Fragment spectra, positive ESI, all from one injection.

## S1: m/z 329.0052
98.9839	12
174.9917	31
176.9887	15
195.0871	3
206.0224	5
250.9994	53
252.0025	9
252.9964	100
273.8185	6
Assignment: Best ion formula, uncertain: C9H19Cl3O4P+. What was isolated is the M+2 isotope of that ion. Elutes at 18.4 min.

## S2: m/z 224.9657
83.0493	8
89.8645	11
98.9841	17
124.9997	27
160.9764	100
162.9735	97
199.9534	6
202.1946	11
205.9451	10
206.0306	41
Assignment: Likely inorganic or metal-containing ion. Elutes at 19.3 min.

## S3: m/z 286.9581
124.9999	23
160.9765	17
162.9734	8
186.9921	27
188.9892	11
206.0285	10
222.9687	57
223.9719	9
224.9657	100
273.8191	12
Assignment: Best ion formula, uncertain: C6H13Cl3O4P+. What was isolated is the M+2 isotope of that ion. Elutes at 19.3 min.

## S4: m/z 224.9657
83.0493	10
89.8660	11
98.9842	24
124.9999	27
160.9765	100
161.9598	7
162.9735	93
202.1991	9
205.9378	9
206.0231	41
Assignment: Likely inorganic or metal-containing ion. Elutes at 19.4 min.

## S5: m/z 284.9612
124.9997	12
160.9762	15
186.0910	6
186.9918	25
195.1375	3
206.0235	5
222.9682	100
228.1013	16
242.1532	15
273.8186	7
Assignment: [M+H]+ of C6H12Cl3O4P, probably Tris(2-chloroethyl) phosphate, O=P(OCCCl)(OCCCl)OCCCl. Class: Organic phosphoric acids and derivatives. Elutes at 18.7 min.
Ranked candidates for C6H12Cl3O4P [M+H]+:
Tris(2-chloroethyl) phosphate, O=P(OCCCl)(OCCCl)OCCCl 0.83
not listed 0.17

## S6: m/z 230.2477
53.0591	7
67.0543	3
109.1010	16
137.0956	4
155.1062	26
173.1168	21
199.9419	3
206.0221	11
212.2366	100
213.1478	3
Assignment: Ion C14H32NO+, likely [M+H]+ of C14H31NO; structure open. Elutes at 18.9 min.
Ranked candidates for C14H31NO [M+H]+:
14-aminotetradecan-1-ol, NCCCCCCCCCCCCCCO 0.15
12-(dimethylamino)dodecan-6-ol, CCCCCC(O)CCCCCCN(C)C 0.07
not listed 0.78
Fragment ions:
212.2366 C14H30N+
109.1010 C8H13+

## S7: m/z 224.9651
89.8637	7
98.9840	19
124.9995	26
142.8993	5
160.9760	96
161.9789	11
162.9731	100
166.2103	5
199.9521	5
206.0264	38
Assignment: Likely inorganic or metal-containing ion. Elutes at 17.9 min.

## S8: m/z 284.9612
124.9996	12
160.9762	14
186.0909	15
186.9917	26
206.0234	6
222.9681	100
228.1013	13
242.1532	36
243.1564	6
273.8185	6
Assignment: [M+H]+ of C6H12Cl3O4P, probably Tris(2-chloroethyl) phosphate, O=P(OCCCl)(OCCCl)OCCCl. Class: Organic phosphoric acids and derivatives. Elutes at 18.5 min.
Ranked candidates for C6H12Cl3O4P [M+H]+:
Tris(2-chloroethyl) phosphate, O=P(OCCCl)(OCCCl)OCCCl 0.83
not listed 0.17

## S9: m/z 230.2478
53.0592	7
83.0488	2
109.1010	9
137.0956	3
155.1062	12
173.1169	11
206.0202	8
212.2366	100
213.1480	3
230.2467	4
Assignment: Ion C14H32NO+, likely [M+H]+ of C14H31NO; structure open. Elutes at 18.7 min.
Fragment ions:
230.2467 precursor
212.2366 C14H30N+
109.1010 C8H13+

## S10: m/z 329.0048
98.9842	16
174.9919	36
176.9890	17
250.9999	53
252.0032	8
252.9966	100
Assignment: Best ion formula, uncertain: C9H19Cl3O4P+. What was isolated is the M+2 isotope of that ion. Elutes at 18.0 min.

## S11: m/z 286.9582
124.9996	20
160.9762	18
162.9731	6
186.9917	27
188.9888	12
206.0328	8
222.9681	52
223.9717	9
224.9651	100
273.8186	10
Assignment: Ion formula C6H13Cl3O4P+; adduct and structure open. What was isolated is the M+2 isotope of that ion. Elutes at 17.8 min.

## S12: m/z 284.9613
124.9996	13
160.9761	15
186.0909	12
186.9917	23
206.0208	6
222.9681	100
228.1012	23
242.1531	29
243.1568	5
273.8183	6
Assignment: [M+H]+ of C6H12Cl3O4P, probably Tris(2-chloroethyl) phosphate, O=P(OCCCl)(OCCCl)OCCCl. Class: Organic phosphoric acids and derivatives. Elutes at 18.6 min.
Ranked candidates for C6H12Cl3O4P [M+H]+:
Tris(2-chloroethyl) phosphate, O=P(OCCCl)(OCCCl)OCCCl 0.83
not listed 0.17

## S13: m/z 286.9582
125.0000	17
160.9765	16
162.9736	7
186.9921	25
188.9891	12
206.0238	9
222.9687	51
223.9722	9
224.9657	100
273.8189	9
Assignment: Ion formula C6H13Cl3O4P+; adduct and structure open. What was isolated is the M+2 isotope of that ion. Elutes at 19.4 min.

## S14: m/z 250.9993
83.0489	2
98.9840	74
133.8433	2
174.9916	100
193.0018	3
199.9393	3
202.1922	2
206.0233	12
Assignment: Best ion formula, uncertain: C6H14Cl2O4P+. Elutes at 18.5 min.
Ranked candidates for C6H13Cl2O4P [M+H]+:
Bis-(1-chloro-2-propyl) phosphate, CC(CCl)OP(=O)(O)OC(C)CCl 0.43
not listed 0.57

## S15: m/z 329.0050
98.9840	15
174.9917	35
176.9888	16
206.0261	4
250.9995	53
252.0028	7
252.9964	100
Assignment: Best ion formula, uncertain: C9H19Cl3O4P+. What was isolated is the M+2 isotope of that ion. Elutes at 18.3 min.

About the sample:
MS platform: LTQ Orbitrap
Run type: blank
Dataset: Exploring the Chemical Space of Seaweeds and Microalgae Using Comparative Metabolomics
